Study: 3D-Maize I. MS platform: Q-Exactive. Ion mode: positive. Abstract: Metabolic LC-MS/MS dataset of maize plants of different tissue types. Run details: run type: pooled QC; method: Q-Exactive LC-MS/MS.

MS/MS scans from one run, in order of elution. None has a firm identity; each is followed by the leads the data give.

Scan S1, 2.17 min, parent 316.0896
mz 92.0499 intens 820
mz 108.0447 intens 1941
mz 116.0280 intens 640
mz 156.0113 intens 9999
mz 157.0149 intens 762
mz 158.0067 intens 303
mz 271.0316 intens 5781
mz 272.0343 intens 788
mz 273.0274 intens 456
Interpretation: Neutral losses: C2H7N to 271.0316. Fragments with one fitting formula: 108.0447 C6H6NO+, 92.0499 C6H6N+. Formula: undetermined. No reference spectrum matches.

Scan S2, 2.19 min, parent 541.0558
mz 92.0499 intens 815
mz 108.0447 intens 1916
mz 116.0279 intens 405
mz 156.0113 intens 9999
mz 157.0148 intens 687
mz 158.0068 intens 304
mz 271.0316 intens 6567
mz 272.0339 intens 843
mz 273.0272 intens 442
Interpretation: The ion at 271.0316 would be the monomer if this is a proton-bound dimer. Fragments with one fitting formula: 108.0447 C6H6NO+, 92.0499 C6H6N+. Formula: undetermined. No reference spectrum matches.

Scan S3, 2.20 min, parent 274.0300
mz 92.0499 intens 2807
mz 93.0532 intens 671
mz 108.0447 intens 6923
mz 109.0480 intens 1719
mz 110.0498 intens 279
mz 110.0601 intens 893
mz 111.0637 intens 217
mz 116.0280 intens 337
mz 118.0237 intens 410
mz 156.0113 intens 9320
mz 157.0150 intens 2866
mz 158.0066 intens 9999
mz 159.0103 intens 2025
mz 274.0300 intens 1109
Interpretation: Fragments with one fitting formula: 108.0447 C6H6NO+, 92.0499 C6H6N+. Tentative formulas, best first: C11H13ClNO3S+, score 0.11. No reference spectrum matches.

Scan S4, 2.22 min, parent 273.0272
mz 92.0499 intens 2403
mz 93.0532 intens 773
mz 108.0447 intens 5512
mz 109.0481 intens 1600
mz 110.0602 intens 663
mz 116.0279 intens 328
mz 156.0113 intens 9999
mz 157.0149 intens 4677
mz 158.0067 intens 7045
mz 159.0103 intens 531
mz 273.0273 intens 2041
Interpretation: Fragments with one fitting formula: 108.0447 C6H6NO+, 92.0499 C6H6N+. Formula: undetermined. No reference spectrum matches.

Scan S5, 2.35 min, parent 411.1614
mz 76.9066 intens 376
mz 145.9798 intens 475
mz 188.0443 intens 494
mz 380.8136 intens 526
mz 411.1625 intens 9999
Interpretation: Tentative composition C18H28NaO9+. A better scan would help confirm this.

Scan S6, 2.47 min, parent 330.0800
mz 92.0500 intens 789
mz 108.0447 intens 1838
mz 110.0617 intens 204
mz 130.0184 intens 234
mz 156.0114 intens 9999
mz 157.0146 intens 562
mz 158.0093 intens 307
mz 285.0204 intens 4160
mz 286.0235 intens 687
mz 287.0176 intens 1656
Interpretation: Fragments with one fitting formula: 108.0447 C6H6NO+, 92.0500 C6H6N+. Formula: undetermined. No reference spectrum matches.

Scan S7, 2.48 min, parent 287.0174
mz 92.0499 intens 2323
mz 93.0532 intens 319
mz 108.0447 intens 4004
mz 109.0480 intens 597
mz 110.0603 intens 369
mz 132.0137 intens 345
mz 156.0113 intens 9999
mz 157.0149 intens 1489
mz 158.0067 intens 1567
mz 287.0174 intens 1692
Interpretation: Fragments with one fitting formula: 108.0447 C6H6NO+. Formula: undetermined. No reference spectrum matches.

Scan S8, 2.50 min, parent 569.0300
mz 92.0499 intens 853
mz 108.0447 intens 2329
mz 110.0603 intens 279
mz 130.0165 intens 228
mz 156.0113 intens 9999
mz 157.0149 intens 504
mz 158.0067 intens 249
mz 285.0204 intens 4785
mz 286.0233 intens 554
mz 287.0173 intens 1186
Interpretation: Fragments with one fitting formula: 108.0447 C6H6NO+, 92.0499 C6H6N+. Formula: undetermined. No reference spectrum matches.
